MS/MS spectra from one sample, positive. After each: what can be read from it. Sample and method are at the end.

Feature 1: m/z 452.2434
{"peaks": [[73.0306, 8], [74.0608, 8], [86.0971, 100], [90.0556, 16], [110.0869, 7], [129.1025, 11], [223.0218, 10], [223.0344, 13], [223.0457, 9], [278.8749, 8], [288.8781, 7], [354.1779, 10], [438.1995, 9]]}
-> Low-mass fragments fit 129.1025 C6H13N2O+, 90.0556 C3H8NO2+, 86.0971 C5H12N+, 74.0608 C3H8NO+. Often a marker: 86.0971 (leucine or isoleucine immonium); isomers are possible. Formula: undetermined. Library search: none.

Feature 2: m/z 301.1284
{"peaks": [[51.0410, 6], [62.0262, 5], [69.0342, 10, "C4H5O+"], [85.0292, 6, "C4H5O2+"], [92.9371, 5], [111.1431, 5], [119.0495, 100, "C8H7O+ (C6H14O6 lost)"], [130.1172, 6], [130.1404, 6], [139.9758, 5], [223.0205, 7], [223.0354, 19], [293.0219, 6]]}
-> Ion C14H21O7+, likely [M+H]+ of C14H20O7; structure open.
Possible structures for C14H20O7 [M+H]+ (probability): Salidroside, OCC1OC(OCCc2ccc(O)cc2)C(O)C(O)C1O, p=0.11; not listed, p=0.89

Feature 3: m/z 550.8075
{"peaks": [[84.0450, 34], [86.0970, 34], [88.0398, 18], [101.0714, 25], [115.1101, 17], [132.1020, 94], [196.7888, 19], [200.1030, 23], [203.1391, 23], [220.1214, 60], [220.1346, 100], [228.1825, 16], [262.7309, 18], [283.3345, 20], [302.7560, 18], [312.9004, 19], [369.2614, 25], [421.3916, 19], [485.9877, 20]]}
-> Low-mass fragments fit 132.1020 C6H14NO2+, 101.0714 C4H9N2O+, 88.0398 C3H6NO2+, 86.0970 C5H12N+, 84.0450 C4H6NO+. Often a marker: 86.0970 (leucine or isoleucine immonium), 84.0450 (glutamate or glutamine fragment); isomers are possible. Formula: undetermined. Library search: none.

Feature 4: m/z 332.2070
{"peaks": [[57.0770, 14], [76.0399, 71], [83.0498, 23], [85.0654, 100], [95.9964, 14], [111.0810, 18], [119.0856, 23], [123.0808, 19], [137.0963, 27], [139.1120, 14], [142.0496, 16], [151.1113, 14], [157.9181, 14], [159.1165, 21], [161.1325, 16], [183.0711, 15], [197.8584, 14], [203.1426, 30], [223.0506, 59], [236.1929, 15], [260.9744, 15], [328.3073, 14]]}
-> Low-mass fragments fit 139.1120 C9H15O+, 137.0963 C9H13O+, 123.0808 C8H11O+, 119.0856 C9H11+, 111.0810 C7H11O+, 85.0654 C5H9O+, 83.0498 C5H7O+, 76.0399 C2H6NO2+. Formula: undetermined. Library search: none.

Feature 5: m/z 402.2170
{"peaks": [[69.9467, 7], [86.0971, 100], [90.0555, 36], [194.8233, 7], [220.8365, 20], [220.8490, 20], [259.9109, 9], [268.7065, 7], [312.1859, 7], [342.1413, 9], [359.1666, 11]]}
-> Low-mass fragments fit 90.0555 C3H8NO2+, 86.0971 C5H12N+. Often a marker: 86.0971 (leucine or isoleucine immonium); isomers are possible. Formula candidates: C16H38NO6P2+ 0.10. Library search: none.

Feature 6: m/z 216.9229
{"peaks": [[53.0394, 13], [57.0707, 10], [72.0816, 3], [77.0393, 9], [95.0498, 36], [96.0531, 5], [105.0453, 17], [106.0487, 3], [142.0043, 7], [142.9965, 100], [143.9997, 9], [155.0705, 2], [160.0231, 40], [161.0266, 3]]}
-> Formula: undetermined. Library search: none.

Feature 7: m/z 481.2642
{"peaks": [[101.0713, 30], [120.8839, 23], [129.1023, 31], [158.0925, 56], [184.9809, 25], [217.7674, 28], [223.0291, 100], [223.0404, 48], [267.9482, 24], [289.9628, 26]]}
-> Low-mass fragments fit 158.0925 C6H12N3O2+, 129.1023 C6H13N2O+, 101.0713 C4H9N2O+. Formula: undetermined. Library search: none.

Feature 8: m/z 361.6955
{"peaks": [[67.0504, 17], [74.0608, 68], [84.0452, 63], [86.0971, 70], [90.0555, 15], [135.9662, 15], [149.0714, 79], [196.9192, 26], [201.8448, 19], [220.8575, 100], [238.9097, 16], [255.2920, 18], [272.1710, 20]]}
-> Low-mass fragments fit 90.0555 C3H8NO2+, 86.0971 C5H12N+, 84.0452 C4H6NO+, 74.0608 C3H8NO+. Often a marker: 86.0971 (leucine or isoleucine immonium), 84.0452 (glutamate or glutamine fragment); isomers are possible. Formula: undetermined. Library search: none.

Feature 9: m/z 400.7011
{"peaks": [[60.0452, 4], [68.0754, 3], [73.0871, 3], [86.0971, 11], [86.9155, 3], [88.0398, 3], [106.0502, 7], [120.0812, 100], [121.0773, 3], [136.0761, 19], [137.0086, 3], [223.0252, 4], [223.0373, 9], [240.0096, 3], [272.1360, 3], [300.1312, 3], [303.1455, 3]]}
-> Low-mass fragments fit 136.0761 C8H10NO+, 120.0812 C8H10N+, 106.0502 C3H8NO3+, 86.0971 C5H12N+. Often a marker: 136.0761 (tyrosine immonium), 120.0812 (phenylalanine immonium); isomers are possible. Formula: undetermined. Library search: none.

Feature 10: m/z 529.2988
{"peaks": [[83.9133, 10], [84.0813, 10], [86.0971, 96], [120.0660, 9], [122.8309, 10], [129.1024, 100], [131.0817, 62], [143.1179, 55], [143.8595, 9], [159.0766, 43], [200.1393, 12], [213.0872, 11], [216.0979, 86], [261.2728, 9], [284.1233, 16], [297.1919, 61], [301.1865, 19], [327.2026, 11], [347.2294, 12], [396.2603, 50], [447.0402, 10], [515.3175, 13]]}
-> Low-mass fragments fit 159.0766 C6H11N2O3+, 131.0817 C5H11N2O2+, 129.1024 C6H13N2O+, 120.0660 C4H10NO3+, 86.0971 C5H12N+, 84.0813 C5H10N+. Often a marker: 86.0971 (leucine or isoleucine immonium); isomers are possible. Formula: undetermined. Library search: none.

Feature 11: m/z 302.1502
{"peaks": [[70.0659, 100, "C4H8N+"], [188.0712, 11, "C11H10NO2+ (C5H10N2O lost)"], [205.0975, 6, "C11H13N2O2+ (C5H7NO lost)"], [239.0335, 2], [302.1500, 3, "precursor"]]}
-> Likely prolyltryptophan, O=C(O)C(Cc1c[nH]c2ccccc12)NC(=O)C1CCCN1 or a close isomer (C16H19N3O3, [M+H]+). Class: Carboxylic acids and derivatives.
Possible structures for C16H19N3O3 [M+H]+ (probability): prolyltryptophan, O=C(O)C(Cc1c[nH]c2ccccc12)NC(=O)C1CCCN1, p=0.75; not listed, p=0.25

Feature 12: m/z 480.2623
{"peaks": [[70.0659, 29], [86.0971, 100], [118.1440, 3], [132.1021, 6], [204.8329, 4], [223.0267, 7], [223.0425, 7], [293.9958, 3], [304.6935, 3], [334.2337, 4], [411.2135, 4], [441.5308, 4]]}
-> Low-mass fragments fit 132.1021 C6H14NO2+, 86.0971 C5H12N+, 70.0659 C4H8N+. Often a marker: 86.0971 (leucine or isoleucine immonium), 70.0659 (proline immonium); isomers are possible. Formula candidates: C22H42NO8S+ 0.17. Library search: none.

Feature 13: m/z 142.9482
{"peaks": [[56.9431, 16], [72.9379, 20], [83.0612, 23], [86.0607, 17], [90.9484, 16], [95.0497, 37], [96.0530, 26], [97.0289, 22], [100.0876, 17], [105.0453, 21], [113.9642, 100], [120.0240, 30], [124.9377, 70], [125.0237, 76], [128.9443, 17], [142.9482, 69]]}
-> Losses from the precursor: H2O to 124.9377. Formula: undetermined. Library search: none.

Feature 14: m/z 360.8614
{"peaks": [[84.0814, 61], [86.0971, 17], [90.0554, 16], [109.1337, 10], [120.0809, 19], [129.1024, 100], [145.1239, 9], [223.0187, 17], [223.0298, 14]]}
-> Low-mass fragments fit 129.1024 C6H13N2O+, 120.0809 C8H10N+, 90.0554 C3H8NO2+, 86.0971 C5H12N+, 84.0814 C5H10N+. Often a marker: 120.0809 (phenylalanine immonium), 86.0971 (leucine or isoleucine immonium), 84.0814 (lysine or pipecolate immonium); isomers are possible. Formula: undetermined. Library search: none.

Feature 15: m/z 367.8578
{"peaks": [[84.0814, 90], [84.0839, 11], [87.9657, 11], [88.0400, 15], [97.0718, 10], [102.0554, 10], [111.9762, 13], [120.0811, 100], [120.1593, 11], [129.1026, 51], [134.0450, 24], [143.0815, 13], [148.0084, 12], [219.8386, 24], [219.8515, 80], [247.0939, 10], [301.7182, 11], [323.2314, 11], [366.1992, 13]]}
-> Low-mass fragments fit 143.0815 C6H11N2O2+, 129.1026 C6H13N2O+, 120.0811 C8H10N+, 102.0554 C4H8NO2+, 88.0400 C3H6NO2+, 84.0814 C5H10N+. Often a marker: 120.0811 (phenylalanine immonium), 84.0814 (lysine or pipecolate immonium); isomers are possible. Formula: undetermined. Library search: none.

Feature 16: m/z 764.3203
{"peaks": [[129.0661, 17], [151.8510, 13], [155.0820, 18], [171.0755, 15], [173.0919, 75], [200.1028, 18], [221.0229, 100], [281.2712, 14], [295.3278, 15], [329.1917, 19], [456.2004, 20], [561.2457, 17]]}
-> Low-mass fragments fit 155.0820 C7H11N2O2+, 129.0661 C5H9N2O2+. Formula: undetermined. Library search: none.

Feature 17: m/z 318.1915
{"peaks": [[56.0503, 26, "C3H6N+"], [61.0546, 3], [118.0865, 98, "C5H12NO2+"], [123.1171, 17, "C9H15+ (C6H13NO6 lost)"], [124.1124, 100, "C8H14N+ (C7H14O6 lost)"], [141.8214, 4], [144.1749, 4], [195.1346, 5], [205.9239, 4], [220.2066, 28], [231.9029, 4], [231.9956, 4], [242.1388, 32, "C12H20NO4+ (C3H8O2 lost)"], [242.8860, 3], [318.1911, 9, "precursor"]]}
-> Ion formula probably C15H28NO6+.

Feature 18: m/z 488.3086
{"peaks": [[60.0451, 4], [69.0197, 3], [72.0815, 100, "C4H10N+"], [80.9485, 3], [83.8875, 3], [86.0970, 6, "C5H12N+"], [132.1020, 12, "C6H14NO2+"], [139.8560, 3], [143.1180, 76, "C7H15N2O+"], [159.1131, 21, "C7H15N2O2+"], [171.1129, 82, "C8H15N2O2+"], [173.1281, 6], [187.1076, 31, "C8H15N2O3+"], [219.1340, 48, "C9H19N2O4+"], [223.0576, 13, "C6H11N2O7+"], [223.0690, 6, "C5H11N4O6+"], [242.2390, 3], [270.3225, 3], [300.1924, 3], [317.8096, 3], [358.2652, 3]]}
-> Ion formula probably C22H42N5O7+.
Possible structures for C22H41N5O7 [M+H]+ (probability): CCC(C)C(NC(=O)C(CO)NC(=O)C(NC(=O)C(NC(=O)CN)C(C)CC)C(C)C)C(=O)O (in silico), p=0.09; CC(C)CC(NC(=O)C(NC(=O)C(CO)NC(=O)C(CC(C)C)NC(=O)CN)C(C)C)C(=O)O, p=0.05; not listed, p=0.86

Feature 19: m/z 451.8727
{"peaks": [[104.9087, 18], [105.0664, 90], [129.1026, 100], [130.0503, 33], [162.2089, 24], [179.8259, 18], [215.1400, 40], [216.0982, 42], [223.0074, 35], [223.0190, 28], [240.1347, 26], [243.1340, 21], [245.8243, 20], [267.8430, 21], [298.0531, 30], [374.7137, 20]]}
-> Low-mass fragments fit 130.0503 C5H8NO3+, 129.1026 C6H13N2O+, 105.0664 C3H9N2O2+. Formula: undetermined. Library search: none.

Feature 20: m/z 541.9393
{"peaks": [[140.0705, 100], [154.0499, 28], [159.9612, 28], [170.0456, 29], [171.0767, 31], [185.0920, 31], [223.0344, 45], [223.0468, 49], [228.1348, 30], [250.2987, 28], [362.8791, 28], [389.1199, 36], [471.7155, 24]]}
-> Low-mass fragments fit 171.0767 C7H11N2O3+, 170.0456 C7H8NO4+. Formula: undetermined. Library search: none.

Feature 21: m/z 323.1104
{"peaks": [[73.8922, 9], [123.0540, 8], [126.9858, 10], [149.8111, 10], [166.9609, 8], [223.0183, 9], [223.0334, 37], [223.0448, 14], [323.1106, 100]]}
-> Ion formula C14H20NaO7+; adduct and structure open. Another ion of the same compound would help confirm this.

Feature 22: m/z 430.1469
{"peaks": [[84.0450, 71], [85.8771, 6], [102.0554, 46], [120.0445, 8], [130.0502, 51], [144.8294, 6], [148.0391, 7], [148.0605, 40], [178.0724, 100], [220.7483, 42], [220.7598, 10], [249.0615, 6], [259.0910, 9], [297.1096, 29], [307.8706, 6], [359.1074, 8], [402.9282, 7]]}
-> Low-mass fragments fit 130.0502 C5H8NO3+, 102.0554 C4H8NO2+, 84.0450 C4H6NO+. Often a marker: 84.0450 (glutamate or glutamine fragment); isomers are possible. Formula candidates: C18H28N3O5S2+ 0.19. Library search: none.
